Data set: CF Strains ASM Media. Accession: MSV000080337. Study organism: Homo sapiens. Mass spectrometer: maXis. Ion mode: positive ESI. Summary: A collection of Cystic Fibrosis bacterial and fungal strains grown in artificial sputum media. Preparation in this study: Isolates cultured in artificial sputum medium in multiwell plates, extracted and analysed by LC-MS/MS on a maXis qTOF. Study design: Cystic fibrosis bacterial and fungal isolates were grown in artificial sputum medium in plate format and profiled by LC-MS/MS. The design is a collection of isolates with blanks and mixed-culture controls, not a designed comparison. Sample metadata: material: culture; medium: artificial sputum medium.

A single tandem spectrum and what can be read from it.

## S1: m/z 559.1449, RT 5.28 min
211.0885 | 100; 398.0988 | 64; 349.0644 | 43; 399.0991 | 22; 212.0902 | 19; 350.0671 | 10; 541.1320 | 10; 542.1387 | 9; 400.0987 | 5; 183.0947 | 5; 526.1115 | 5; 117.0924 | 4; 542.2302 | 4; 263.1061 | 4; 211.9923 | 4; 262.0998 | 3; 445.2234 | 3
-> Formula candidates: C25H29ClN2NaO9+ (score 0.12, explains 89%). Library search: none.
